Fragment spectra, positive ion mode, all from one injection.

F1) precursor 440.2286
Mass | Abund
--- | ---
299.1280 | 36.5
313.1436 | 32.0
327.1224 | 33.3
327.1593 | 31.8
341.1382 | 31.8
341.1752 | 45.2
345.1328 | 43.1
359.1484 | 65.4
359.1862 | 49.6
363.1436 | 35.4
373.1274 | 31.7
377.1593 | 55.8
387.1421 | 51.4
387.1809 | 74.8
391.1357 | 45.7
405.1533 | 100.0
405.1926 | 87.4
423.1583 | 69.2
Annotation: C22H34NO8+; most likely C22H30O8 as [M+NH4]+. No structure assigned. Estimated probability 0.94. tR 361 s.
Peak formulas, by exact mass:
  m/z 387.1809 C22H27O6+
  m/z 377.1593 C20H25O7+
  m/z 363.1436 C19H23O7+
  m/z 359.1862 C21H27O5+
  m/z 359.1484 C20H23O6+
  m/z 345.1328 C19H21O6+
  m/z 341.1752 C21H25O4+
  m/z 341.1382 C20H21O5+
  m/z 327.1593 C20H23O4+
  m/z 327.1224 C19H19O5+
  m/z 313.1436 C19H21O4+

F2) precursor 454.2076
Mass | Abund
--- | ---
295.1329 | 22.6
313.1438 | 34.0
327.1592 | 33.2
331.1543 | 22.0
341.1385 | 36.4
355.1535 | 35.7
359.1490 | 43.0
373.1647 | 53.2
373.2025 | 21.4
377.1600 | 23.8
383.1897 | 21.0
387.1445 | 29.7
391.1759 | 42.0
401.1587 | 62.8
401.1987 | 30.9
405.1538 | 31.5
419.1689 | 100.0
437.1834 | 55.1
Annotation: C22H32NO9+; most likely C22H28O9 as [M+NH4]+. No structure assigned. Estimated probability 0.96. tR 363 s.
Peak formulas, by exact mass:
  m/z 405.1538 C21H25O8+
  m/z 391.1759 C21H27O7+
  m/z 387.1445 C21H23O7+
  m/z 377.1600 C20H25O7+
  m/z 373.1647 C21H25O6+
  m/z 359.1490 C20H23O6+
  m/z 355.1535 C21H23O5+
  m/z 341.1385 C20H21O5+
  m/z 331.1543 C19H23O5+
  m/z 327.1592 C20H23O4+
  m/z 313.1438 C19H21O4+
  m/z 295.1329 C19H19O3+

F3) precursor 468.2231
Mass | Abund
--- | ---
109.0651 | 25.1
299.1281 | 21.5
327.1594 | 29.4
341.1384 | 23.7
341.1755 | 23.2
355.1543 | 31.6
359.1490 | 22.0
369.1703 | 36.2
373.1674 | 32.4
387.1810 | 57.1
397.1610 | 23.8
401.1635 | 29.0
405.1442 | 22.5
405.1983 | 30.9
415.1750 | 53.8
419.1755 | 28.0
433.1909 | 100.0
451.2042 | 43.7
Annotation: C23H34NO9+; most likely C23H30O9 as [M+NH4]+. No structure assigned. Estimated probability 0.94. tR 367 s.
Peak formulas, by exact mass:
  m/z 415.1750 C23H27O7+
  m/z 387.1810 C22H27O6+
  m/z 369.1703 C22H25O5+
  m/z 359.1490 C20H23O6+
  m/z 355.1543 C21H23O5+
  m/z 341.1755 C21H25O4+
  m/z 341.1384 C20H21O5+
  m/z 327.1594 C20H23O4+
  m/z 109.0651 C7H9O+

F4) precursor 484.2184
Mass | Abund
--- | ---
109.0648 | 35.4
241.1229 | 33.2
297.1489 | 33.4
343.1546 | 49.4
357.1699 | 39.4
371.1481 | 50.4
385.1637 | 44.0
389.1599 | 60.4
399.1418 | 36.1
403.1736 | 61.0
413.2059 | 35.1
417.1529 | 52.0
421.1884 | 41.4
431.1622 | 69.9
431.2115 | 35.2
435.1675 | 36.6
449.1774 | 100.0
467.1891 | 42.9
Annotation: Ion formula C23H34NO10+; adduct and structure open. Estimated probability 1.00. tR 372 s.
Peak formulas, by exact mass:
  m/z 413.2059 C20H31NO8+•
  m/z 389.1599 C21H25O7+
  m/z 357.1699 C21H25O5+
  m/z 343.1546 C20H23O5+
  m/z 241.1229 C16H17O2+
  m/z 109.0648 C7H9O+

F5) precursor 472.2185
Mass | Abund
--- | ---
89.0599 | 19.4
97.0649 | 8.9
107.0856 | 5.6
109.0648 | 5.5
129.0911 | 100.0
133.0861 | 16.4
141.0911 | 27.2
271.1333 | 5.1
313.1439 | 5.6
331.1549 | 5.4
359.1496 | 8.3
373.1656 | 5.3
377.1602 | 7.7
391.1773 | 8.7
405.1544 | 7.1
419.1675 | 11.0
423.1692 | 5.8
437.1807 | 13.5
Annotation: C22H34NO10+; most likely C22H30O10 as [M+NH4]+. No structure assigned. Estimated probability 0.70. tR 372 s.
Peak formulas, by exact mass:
  m/z 437.1807 C22H29O9+
  m/z 405.1544 C21H25O8+
  m/z 377.1602 C20H25O7+
  m/z 373.1656 C21H25O6+
  m/z 359.1496 C20H23O6+
  m/z 331.1549 C19H23O5+
  m/z 313.1439 C19H21O4+
  m/z 141.0911 C8H13O2+
  m/z 129.0911 C7H13O2+
  m/z 109.0648 C7H9O+
  m/z 107.0856 C8H11+
  m/z 97.0649 C6H9O+
  m/z 89.0599 C4H9O2+

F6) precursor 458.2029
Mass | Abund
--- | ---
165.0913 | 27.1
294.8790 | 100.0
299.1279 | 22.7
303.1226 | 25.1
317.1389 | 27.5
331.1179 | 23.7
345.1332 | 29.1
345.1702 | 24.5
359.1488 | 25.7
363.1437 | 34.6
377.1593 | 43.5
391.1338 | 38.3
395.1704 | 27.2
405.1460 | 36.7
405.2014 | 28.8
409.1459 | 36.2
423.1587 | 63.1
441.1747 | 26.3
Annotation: C21H32NO10+; most likely C21H28O10 as [M+NH4]+. No structure assigned. Estimated probability 0.92. tR 374 s.
Peak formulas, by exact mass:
  m/z 441.1747 C21H29O10+
  m/z 395.1704 C20H27O8+
  m/z 377.1593 C20H25O7+
  m/z 363.1437 C19H23O7+
  m/z 359.1488 C20H23O6+
  m/z 345.1702 C20H25O5+
  m/z 345.1332 C19H21O6+
  m/z 331.1179 C18H19O6+
  m/z 317.1389 C18H21O5+
  m/z 299.1279 C18H19O4+
  m/z 165.0913 C10H13O2+

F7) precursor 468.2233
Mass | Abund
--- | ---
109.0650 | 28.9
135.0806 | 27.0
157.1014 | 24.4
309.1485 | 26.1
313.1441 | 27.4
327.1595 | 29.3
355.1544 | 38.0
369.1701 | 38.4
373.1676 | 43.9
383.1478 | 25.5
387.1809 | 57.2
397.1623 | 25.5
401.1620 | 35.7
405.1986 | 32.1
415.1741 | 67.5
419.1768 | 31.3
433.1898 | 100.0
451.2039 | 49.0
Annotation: Ion formula C23H34NO9+; adduct and structure open. Estimated probability 0.99. tR 374 s.
Peak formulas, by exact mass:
  m/z 405.1986 C18H31NO9+•
  m/z 387.1809 C22H27O6+
  m/z 369.1701 C22H25O5+
  m/z 355.1544 C21H23O5+
  m/z 327.1595 C20H23O4+
  m/z 309.1485 C20H21O3+
  m/z 157.1014 C12H13+
  m/z 135.0806 C9H11O+
  m/z 109.0650 C7H9O+

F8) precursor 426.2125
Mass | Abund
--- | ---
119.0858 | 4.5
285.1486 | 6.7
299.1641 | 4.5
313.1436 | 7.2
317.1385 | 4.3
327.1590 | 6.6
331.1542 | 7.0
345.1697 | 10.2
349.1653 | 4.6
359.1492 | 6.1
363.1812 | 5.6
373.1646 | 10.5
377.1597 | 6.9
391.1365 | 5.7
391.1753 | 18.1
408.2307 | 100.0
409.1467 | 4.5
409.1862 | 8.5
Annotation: C21H32NO8+; most likely C21H28O8 as [M+NH4]+. No structure assigned. Much of the strong signal is not assigned to this ion. tR 379 s.

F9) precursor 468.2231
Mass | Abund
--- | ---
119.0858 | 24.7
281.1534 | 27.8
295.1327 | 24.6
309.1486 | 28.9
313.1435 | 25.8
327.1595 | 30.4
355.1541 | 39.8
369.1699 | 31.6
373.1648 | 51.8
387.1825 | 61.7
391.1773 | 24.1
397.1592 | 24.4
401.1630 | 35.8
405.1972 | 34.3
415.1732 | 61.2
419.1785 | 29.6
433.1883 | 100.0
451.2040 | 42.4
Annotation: C23H34NO9+; most likely C23H30O9 as [M+NH4]+. No structure assigned. Estimated probability 0.94. tR 381 s.
Peak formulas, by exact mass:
  m/z 373.1648 C21H25O6+
  m/z 369.1699 C22H25O5+
  m/z 355.1541 C21H23O5+
  m/z 327.1595 C20H23O4+
  m/z 309.1486 C20H21O3+
  m/z 119.0858 C9H11+

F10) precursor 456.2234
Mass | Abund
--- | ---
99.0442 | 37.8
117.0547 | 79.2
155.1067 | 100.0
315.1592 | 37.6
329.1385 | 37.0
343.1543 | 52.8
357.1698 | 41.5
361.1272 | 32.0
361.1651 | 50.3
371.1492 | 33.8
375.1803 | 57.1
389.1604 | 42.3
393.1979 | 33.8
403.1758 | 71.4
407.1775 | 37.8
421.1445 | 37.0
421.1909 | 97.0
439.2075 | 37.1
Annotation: C22H34NO9+; most likely C22H30O9 as [M+NH4]+. No structure assigned. Estimated probability 0.89. tR 382 s.
Peak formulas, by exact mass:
  m/z 403.1758 C22H27O7+
  m/z 389.1604 C21H25O7+
  m/z 375.1803 C21H27O6+
  m/z 371.1492 C21H23O6+
  m/z 361.1651 C20H25O6+
  m/z 357.1698 C21H25O5+
  m/z 343.1543 C20H23O5+
  m/z 329.1385 C19H21O5+
  m/z 315.1592 C19H23O4+
  m/z 155.1067 C9H15O2+
  m/z 117.0547 C5H9O3+
  m/z 99.0442 C5H7O2+

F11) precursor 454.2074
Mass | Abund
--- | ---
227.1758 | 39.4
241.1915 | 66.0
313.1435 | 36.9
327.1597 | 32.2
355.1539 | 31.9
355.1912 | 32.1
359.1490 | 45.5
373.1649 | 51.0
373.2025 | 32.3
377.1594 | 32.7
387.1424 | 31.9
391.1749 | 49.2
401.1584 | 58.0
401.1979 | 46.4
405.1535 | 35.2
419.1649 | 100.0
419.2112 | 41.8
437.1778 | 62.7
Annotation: C22H32NO9+; most likely C22H28O9 as [M+NH4]+. No structure assigned. Estimated probability 0.95. tR 383 s.
Peak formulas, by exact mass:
  m/z 391.1749 C21H27O7+
  m/z 377.1594 C20H25O7+
  m/z 373.1649 C21H25O6+
  m/z 359.1490 C20H23O6+
  m/z 355.1539 C21H23O5+
  m/z 327.1597 C20H23O4+
  m/z 313.1435 C19H21O4+

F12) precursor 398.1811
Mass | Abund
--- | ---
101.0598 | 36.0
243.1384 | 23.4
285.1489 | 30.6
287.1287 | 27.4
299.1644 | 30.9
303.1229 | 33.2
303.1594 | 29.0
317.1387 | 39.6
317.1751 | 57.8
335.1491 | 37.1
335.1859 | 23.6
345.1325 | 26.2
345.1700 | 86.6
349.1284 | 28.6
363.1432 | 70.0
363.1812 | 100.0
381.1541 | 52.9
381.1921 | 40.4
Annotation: C19H28NO8+; most likely C19H24O8 as [M+NH4]+. No structure assigned. Estimated probability 0.96. tR 386 s.
Peak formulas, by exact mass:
  m/z 381.1541 C19H25O8+
  m/z 363.1432 C19H23O7+
  m/z 349.1284 C18H21O7+
  m/z 335.1491 C18H23O6+
  m/z 317.1387 C18H21O5+
  m/z 303.1594 C18H23O4+
  m/z 303.1229 C17H19O5+
  m/z 287.1287 C17H19O4+
  m/z 285.1489 C18H21O3+
  m/z 243.1384 C16H19O2+
  m/z 101.0598 C5H9O2+

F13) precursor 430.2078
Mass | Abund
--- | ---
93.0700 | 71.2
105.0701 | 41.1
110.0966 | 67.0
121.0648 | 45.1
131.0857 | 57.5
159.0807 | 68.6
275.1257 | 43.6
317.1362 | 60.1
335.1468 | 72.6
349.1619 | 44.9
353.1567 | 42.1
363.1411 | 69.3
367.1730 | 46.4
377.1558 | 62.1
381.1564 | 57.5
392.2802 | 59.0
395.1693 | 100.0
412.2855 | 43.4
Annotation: Ion formula C20H32NO9+; adduct and structure open. A better scan would help confirm this. tR 389 s.

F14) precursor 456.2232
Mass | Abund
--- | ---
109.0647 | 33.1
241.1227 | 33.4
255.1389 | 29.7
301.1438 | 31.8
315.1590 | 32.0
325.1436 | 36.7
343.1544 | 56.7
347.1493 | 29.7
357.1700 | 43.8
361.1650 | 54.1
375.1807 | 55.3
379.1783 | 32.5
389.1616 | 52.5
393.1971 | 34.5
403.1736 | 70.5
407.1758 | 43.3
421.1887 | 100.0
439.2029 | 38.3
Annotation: C22H34NO9+; most likely C22H30O9 as [M+NH4]+. No structure assigned. Estimated probability 0.94. tR 394 s.
Peak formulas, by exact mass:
  m/z 375.1807 C21H27O6+
  m/z 361.1650 C20H25O6+
  m/z 357.1700 C21H25O5+
  m/z 347.1493 C19H23O6+
  m/z 343.1544 C20H23O5+
  m/z 325.1436 C20H21O4+
  m/z 315.1590 C19H23O4+
  m/z 241.1227 C16H17O2+
  m/z 109.0647 C7H9O+

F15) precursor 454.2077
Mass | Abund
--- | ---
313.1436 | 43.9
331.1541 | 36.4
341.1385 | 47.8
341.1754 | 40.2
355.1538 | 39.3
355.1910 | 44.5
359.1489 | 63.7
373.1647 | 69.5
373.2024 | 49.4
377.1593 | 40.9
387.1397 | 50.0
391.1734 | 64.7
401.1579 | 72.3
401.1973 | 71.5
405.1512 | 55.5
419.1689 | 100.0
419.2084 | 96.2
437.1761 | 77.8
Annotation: Ion formula C22H32NO9+; adduct and structure open. Estimated probability 1.00. tR 395 s.
Peak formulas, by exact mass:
  m/z 377.1593 C20H25O7+
  m/z 373.1647 C21H25O6+
  m/z 359.1489 C20H23O6+
  m/z 355.1538 C21H23O5+
  m/z 341.1754 C21H25O4+
  m/z 341.1385 C20H21O5+
  m/z 331.1541 C19H23O5+
  m/z 313.1436 C19H21O4+

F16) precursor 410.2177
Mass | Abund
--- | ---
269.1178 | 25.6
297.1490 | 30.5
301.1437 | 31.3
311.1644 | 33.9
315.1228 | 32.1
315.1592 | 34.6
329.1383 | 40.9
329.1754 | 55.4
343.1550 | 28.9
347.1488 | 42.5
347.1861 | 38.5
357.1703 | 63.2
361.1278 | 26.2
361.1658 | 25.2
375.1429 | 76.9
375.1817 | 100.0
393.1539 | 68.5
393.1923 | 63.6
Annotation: Mass differences fit NH3 to 393.1923, H2O + NH3 to 375.1817. tR 396 s.

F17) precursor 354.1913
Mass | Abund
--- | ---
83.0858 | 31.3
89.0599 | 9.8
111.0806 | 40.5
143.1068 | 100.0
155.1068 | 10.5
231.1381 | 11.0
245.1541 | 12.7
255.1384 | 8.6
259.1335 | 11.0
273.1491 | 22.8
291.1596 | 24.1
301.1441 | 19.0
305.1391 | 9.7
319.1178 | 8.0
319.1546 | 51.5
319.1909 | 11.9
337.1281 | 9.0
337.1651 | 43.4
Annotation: C18H28NO6+; most likely C18H24O6 as [M+NH4]+. No structure assigned. A better scan would help confirm this. Estimated probability 0.93. tR 400 s.
Peak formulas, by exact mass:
  m/z 337.1651 C18H25O6+
  m/z 319.1546 C18H23O5+
  m/z 305.1391 C17H21O5+
  m/z 301.1441 C18H21O4+
  m/z 291.1596 C17H23O4+
  m/z 273.1491 C17H21O3+
  m/z 259.1335 C16H19O3+
  m/z 255.1384 C17H19O2+
  m/z 245.1541 C16H21O2+
  m/z 231.1381 C15H19O2+
  m/z 155.1068 C9H15O2+
  m/z 143.1068 C8H15O2+
  m/z 111.0806 C7H11O+
  m/z 89.0599 C4H9O2+
  m/z 83.0858 C6H11+

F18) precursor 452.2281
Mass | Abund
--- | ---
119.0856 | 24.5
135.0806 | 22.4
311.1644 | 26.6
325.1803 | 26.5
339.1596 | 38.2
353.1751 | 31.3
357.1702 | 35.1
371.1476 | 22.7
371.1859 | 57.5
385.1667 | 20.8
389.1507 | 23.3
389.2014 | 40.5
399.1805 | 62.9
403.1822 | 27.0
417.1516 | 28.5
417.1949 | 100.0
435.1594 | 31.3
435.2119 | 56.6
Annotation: C23H34NO8+; most likely C23H30O8 as [M+NH4]+. No structure assigned. Estimated probability 0.95. tR 401 s.
Peak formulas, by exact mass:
  m/z 399.1805 C23H27O6+
  m/z 371.1859 C22H27O5+
  m/z 357.1702 C21H25O5+
  m/z 353.1751 C22H25O4+
  m/z 339.1596 C21H23O4+
  m/z 325.1803 C21H25O3+
  m/z 311.1644 C20H23O3+
  m/z 135.0806 C9H11O+
  m/z 119.0856 C9H11+

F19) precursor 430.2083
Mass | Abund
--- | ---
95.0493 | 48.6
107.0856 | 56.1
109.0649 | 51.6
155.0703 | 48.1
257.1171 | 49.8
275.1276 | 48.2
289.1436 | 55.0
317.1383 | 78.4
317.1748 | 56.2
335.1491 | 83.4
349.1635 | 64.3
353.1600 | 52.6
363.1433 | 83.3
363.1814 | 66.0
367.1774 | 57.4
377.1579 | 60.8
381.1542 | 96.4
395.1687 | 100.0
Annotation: Ion formula C20H32NO9+; adduct and structure open. Estimated probability 0.99. tR 402 s.
Peak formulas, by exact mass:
  m/z 381.1542 C19H25O8+
  m/z 363.1433 C19H23O7+
  m/z 353.1600 C18H25O7+
  m/z 335.1491 C18H23O6+
  m/z 317.1748 C19H25O4+
  m/z 317.1383 C18H21O5+
  m/z 289.1436 C17H21O4+
  m/z 155.0703 C8H11O3+
  m/z 109.0649 C7H9O+
  m/z 107.0856 C8H11+
  m/z 95.0493 C6H7O+

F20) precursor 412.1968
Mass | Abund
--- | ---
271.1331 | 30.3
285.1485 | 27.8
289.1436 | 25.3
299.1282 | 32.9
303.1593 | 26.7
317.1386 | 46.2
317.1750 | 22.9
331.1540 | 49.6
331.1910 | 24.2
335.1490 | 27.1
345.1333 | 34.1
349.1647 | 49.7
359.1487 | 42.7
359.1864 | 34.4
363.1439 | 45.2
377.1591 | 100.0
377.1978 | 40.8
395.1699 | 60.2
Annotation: C20H30NO8+; most likely C20H26O8 as [M+NH4]+. No structure assigned. A better scan would help confirm this. Estimated probability 0.93. tR 405 s.
Peak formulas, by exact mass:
  m/z 395.1699 C20H27O8+
  m/z 377.1591 C20H25O7+
  m/z 363.1439 C19H23O7+
  m/z 359.1487 C20H23O6+
  m/z 349.1647 C19H25O6+
  m/z 345.1333 C19H21O6+
  m/z 335.1490 C18H23O6+
  m/z 331.1540 C19H23O5+
  m/z 317.1750 C19H25O4+
  m/z 317.1386 C18H21O5+
  m/z 303.1593 C18H23O4+
  m/z 299.1282 C18H19O4+
  m/z 289.1436 C17H21O4+
  m/z 285.1485 C18H21O3+
  m/z 271.1331 C17H19O3+

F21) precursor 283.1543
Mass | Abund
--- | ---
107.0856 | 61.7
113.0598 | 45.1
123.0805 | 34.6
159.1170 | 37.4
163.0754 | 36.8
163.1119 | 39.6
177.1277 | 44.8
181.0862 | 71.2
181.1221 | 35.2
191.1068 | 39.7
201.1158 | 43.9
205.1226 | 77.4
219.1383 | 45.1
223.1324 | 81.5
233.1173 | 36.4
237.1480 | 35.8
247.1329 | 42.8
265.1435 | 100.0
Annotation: C15H23O5+; most likely C15H22O5 as [M+H]+. No structure assigned. Estimated probability 0.86. tR 406 s.
Peak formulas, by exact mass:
  m/z 265.1435 C15H21O4+
  m/z 247.1329 C15H19O3+
  m/z 237.1480 C14H21O3+
  m/z 233.1173 C14H17O3+
  m/z 223.1324 C13H19O3+
  m/z 219.1383 C14H19O2+
  m/z 205.1226 C13H17O2+
  m/z 191.1068 C12H15O2+
  m/z 181.1221 C11H17O2+
  m/z 181.0862 C10H13O3+
  m/z 177.1277 C12H17O+
  m/z 163.1119 C11H15O+
  m/z 163.0754 C10H11O2+
  m/z 159.1170 C12H15+
  m/z 123.0805 C8H11O+
  m/z 113.0598 C6H9O2+
  m/z 107.0856 C8H11+

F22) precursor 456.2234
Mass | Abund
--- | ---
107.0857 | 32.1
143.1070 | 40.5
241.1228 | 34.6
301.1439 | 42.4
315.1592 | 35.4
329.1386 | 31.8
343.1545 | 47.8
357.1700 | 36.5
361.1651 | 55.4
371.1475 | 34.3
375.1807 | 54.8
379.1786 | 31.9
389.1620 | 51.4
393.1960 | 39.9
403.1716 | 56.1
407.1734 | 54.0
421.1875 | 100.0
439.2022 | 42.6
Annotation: C22H34NO9+; most likely C22H30O9 as [M+NH4]+. No structure assigned. Estimated probability 0.96. tR 408 s.
Peak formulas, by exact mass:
  m/z 375.1807 C21H27O6+
  m/z 361.1651 C20H25O6+
  m/z 357.1700 C21H25O5+
  m/z 343.1545 C20H23O5+
  m/z 329.1386 C19H21O5+
  m/z 315.1592 C19H23O4+
  m/z 241.1228 C16H17O2+
  m/z 143.1070 C8H15O2+
  m/z 107.0857 C8H11+

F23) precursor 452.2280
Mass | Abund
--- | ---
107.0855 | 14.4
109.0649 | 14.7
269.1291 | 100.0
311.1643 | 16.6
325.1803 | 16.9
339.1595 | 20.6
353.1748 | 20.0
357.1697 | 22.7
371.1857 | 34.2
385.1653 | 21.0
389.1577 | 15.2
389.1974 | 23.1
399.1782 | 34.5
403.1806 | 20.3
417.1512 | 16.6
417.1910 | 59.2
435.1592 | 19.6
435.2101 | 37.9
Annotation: C23H34NO8+; most likely C23H30O8 as [M+NH4]+. No structure assigned. Estimated probability 0.95. tR 413 s.
Peak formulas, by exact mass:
  m/z 417.1910 C23H29O7+
  m/z 385.1653 C22H25O6+
  m/z 371.1857 C22H27O5+
  m/z 357.1697 C21H25O5+
  m/z 353.1748 C22H25O4+
  m/z 339.1595 C21H23O4+
  m/z 325.1803 C21H25O3+
  m/z 311.1643 C20H23O3+
  m/z 109.0649 C7H9O+
  m/z 107.0855 C8H11+

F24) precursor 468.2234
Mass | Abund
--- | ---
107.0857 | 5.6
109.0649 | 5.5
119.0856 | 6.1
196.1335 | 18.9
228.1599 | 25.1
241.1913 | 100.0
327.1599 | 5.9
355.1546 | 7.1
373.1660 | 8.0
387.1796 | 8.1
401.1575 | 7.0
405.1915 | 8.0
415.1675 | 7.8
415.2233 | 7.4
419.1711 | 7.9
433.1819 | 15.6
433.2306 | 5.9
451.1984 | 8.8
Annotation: Ion formula C23H34NO9+; adduct and structure open. tR 413 s.

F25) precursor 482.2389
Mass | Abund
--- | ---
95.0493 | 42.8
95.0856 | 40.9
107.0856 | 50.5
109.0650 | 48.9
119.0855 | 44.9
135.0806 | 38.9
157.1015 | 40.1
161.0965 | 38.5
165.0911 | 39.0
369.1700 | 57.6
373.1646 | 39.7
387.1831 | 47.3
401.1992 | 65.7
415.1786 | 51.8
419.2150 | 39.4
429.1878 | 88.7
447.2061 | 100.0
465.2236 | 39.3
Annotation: Ion formula C24H36NO9+; adduct and structure open. Estimated probability 0.99. tR 414 s.
Peak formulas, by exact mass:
  m/z 419.2150 C19H33NO9+•
  m/z 373.1646 C21H25O6+
  m/z 369.1700 C22H25O5+
  m/z 165.0911 C10H13O2+
  m/z 161.0965 C11H13O+
  m/z 157.1015 C12H13+
  m/z 135.0806 C9H11O+
  m/z 119.0855 C9H11+
  m/z 109.0650 C7H9O+
  m/z 107.0856 C8H11+
  m/z 95.0856 C7H11+
  m/z 95.0493 C6H7O+

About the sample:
Source given for the study: Ocean Environmental Samples
MS platform: Q Exactive
Method: Q Exactive
Study: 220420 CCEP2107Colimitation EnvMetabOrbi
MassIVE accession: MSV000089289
